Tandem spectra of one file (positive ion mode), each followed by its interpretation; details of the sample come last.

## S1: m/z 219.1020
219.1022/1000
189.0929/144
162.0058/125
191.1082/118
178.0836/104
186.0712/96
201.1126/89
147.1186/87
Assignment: Mass differences fit CO to 191.1082. Composition C13H15O3+; not identified further. A better scan would help confirm this. Elutes at 2.6 min.

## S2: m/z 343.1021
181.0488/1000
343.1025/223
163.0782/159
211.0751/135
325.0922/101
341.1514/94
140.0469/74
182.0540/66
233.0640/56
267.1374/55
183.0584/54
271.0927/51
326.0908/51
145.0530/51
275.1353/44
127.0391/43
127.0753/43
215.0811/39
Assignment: Mass differences fit H2O to 325.0922, C6H10O5 to 181.0488. Main product ions: 211.0751 C14H11O2+, 181.0488 C9H9O4+. C15H19O9+; most likely C15H18O9 as [M+H]+. No structure assigned. Elutes at 2.7 min.

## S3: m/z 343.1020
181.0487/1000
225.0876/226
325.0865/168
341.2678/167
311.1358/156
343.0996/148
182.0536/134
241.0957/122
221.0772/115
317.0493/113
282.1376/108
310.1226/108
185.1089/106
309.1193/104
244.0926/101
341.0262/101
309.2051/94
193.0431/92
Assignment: Mass differences fit C6H10O5 to 181.0487. Best ion formula, uncertain: C15H19O9+. A better scan would help confirm this. Much of the strong signal is not assigned to this ion. Elutes at 2.7 min.

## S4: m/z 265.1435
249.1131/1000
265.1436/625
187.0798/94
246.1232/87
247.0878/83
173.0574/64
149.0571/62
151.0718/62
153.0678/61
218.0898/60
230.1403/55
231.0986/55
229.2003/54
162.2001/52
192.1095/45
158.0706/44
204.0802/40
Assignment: Best ion formula, uncertain: C15H21O4+. A better scan would help confirm this. Elutes at 2.5 min.

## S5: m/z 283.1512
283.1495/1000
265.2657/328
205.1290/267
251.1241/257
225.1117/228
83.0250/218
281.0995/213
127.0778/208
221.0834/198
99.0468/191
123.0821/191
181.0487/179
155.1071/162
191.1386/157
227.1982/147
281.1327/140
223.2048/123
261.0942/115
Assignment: Mass differences fit CH4O to 251.1241. Fragments with one fitting formula: 83.0250 C3H3N2O+. Elutes at 2.7 min.

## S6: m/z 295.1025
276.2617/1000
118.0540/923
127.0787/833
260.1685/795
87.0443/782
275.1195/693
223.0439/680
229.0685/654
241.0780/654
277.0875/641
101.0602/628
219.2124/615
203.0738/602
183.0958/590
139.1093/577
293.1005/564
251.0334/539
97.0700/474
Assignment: Composition C11H19O9+; not identified further. A better scan would help confirm this. Much of the strong signal is not assigned to this ion. Elutes at 2.6 min.

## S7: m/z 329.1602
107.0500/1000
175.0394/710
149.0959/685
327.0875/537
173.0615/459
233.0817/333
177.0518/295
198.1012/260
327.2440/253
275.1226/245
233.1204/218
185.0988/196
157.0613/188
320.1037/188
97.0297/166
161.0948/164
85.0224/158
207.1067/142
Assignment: Mass differences fit C6H12O6 to 149.0959. Composition C16H25O7+; not identified further. A better scan would help confirm this. Elutes at 2.5 min.

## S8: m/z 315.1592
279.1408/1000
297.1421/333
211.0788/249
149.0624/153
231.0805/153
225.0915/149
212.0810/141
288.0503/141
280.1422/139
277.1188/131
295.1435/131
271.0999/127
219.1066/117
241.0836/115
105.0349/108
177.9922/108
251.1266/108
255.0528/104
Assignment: Fragments: 241.0836 C15H13O3+, 231.0805 C17H11O+, 225.0915 C15H13O2+. C19H23O4+; most likely C19H22O4 as [M+H]+. No structure assigned. Much of the strong signal is not assigned to this ion. Elutes at 2.7 min.

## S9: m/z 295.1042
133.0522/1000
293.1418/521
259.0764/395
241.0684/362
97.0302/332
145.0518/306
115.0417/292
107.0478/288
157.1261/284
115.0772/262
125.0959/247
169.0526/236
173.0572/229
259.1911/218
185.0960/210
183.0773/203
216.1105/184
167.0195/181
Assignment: Mass differences fit C6H10O5 to 133.0522, C6H12O6 to 115.0417. Best ion formula, uncertain: C11H19O9+. A better scan would help confirm this. Much of the strong signal is not assigned to this ion. Elutes at 2.5 min.

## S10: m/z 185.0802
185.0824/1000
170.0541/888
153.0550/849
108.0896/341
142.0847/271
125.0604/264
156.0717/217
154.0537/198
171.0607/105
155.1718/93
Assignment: Mass differences fit CH4O to 153.0550, C2H4O2 to 125.0604. Fragments with one fitting formula: 125.0604 C7H9O2+. Elutes at 2.6 min.

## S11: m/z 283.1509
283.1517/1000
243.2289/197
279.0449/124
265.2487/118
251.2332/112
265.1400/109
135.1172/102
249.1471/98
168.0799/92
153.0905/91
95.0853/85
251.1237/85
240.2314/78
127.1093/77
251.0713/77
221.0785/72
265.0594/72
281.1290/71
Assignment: Mass differences fit H2O to 265.1400, CH4O to 251.1237. Best ion formula, uncertain: C15H23O5+. A better scan would help confirm this. Elutes at 2.6 min.

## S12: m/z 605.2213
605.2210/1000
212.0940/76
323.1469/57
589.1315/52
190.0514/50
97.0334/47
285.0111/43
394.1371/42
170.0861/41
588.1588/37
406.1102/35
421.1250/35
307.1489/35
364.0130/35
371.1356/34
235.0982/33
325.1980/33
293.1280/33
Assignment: Best ion formula, uncertain: C28H38NaO13+. A better scan would help confirm this. Elutes at 2.7 min.

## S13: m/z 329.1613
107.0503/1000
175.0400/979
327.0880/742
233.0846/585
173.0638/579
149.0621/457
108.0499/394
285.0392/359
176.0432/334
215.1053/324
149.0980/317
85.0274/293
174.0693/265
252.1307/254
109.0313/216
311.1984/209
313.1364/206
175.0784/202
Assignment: Mass differences fit C6H12O6 to 149.0980. Composition C16H25O7+; not identified further. A better scan would help confirm this. Much of the strong signal is not assigned to this ion. Elutes at 2.5 min.

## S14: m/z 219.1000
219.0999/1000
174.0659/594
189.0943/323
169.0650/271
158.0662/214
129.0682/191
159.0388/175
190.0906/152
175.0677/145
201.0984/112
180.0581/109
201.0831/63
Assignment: Best ion formula, uncertain: C13H15O3+. A better scan would help confirm this. Elutes at 2.7 min.

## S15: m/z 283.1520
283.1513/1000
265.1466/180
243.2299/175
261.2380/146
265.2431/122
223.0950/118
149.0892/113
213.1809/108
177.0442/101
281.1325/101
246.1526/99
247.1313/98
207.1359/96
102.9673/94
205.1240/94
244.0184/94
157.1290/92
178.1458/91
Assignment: Mass differences fit 2 H2O to 247.1313. Best ion formula, uncertain: C15H23O5+. A better scan would help confirm this. Elutes at 2.7 min.

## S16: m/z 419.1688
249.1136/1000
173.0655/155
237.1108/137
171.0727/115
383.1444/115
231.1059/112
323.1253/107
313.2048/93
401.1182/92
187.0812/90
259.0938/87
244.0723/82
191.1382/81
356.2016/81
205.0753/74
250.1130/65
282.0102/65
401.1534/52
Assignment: Main product ions: 323.1253 C20H19O4+, 249.1136 C14H17O4+, 237.1108 C13H17O4+. C22H27O8+; most likely C22H26O8 as [M+H]+. No structure assigned. Elutes at 2.7 min.
Ranked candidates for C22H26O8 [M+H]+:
COc1cc2c(c(OC)c1O)C1c3c(cc(OC)c(O)c3OC)OCC(C2)C1CO: 11%
COc1cc2c(c(OC)c1O)OCC1Cc3cc(OC)c(O)c(OC)c3C2C1CO: 4%
something else: 85%

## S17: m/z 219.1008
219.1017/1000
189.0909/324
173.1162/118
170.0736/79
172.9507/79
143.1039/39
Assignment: Mass differences fit CH2O to 189.0909. C13H15O3+; most likely C13H14O3 as [M+H]+. No structure assigned. Elutes at 2.6 min.
Ranked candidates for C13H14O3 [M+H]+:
Cc1c2c(c(CC=O)c3c1OCC3)OCC2: 9%
Cc1ccc2cc1C(C1CO1)OC2C1CO1: 4%
something else: 87%

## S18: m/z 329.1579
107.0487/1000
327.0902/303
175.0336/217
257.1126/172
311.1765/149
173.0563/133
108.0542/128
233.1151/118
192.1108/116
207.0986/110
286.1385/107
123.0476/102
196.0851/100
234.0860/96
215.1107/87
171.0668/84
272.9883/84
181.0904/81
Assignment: Best ion formula, uncertain: C16H25O7+. A better scan would help confirm this. Elutes at 2.5 min.

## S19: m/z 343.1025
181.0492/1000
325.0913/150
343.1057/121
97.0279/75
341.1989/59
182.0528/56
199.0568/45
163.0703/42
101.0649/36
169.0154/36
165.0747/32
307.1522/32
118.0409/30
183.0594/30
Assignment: Mass differences fit H2O to 325.0913, C6H10O5 to 181.0492. C15H19O9+; most likely C15H18O9 as [M+H]+. No structure assigned. A better scan would help confirm this. Elutes at 2.7 min.

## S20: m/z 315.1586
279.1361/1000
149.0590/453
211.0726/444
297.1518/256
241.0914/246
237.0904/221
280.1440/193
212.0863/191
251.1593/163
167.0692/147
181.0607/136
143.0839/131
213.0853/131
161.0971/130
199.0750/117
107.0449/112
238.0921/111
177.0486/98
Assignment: Mass differences fit 2 H2O to 279.1361. Fragment formulas: 279.1361 C19H19O2+, 237.0904 C16H13O2+, 149.0590 C9H9O2+. C19H23O4+; most likely C19H22O4 as [M+H]+. No structure assigned. Elutes at 2.7 min.

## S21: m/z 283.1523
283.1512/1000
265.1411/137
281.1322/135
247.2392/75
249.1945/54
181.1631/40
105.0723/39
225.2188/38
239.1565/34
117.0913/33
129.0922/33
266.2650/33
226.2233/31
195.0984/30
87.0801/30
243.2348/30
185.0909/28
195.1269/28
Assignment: Mass differences fit H2O to 265.1411. Best ion formula, uncertain: C15H23O5+. A better scan would help confirm this. Elutes at 2.5 min.

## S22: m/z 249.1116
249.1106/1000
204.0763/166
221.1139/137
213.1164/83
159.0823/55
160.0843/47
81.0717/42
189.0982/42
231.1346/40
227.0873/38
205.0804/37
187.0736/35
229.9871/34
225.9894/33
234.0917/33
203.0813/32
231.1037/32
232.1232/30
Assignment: Best ion formula, uncertain: C14H17O4+. Elutes at 2.6 min.

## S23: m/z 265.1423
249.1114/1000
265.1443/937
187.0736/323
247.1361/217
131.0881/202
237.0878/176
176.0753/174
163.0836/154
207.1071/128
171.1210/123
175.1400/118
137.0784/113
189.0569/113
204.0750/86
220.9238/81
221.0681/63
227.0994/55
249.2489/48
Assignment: Best ion formula, uncertain: C15H21O4+. Elutes at 2.5 min.

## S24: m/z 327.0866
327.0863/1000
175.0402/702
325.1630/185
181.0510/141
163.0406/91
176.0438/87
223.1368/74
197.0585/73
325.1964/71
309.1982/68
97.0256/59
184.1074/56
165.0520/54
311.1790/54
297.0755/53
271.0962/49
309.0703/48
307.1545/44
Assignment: Assigned ions: 297.0755 C17H13O5+, 271.0962 C16H15O4+, 197.0585 C13H9O2+. Best ion formula, uncertain: C18H15O6+. Elutes at 2.6 min.

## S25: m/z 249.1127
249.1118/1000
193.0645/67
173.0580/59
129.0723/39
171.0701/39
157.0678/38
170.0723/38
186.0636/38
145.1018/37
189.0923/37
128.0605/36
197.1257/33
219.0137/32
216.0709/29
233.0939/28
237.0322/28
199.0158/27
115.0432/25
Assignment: Mass differences fit C2H4O2 to 189.0923. Fragments: 173.0580 C11H9O2+, 145.1018 C11H13+. Best ion formula, uncertain: C14H17O4+. Elutes at 2.5 min.

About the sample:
Instrument: maXis
Run details: run type: blank
Project: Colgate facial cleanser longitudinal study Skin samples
Tags: Facial cleanser, skin, temporal
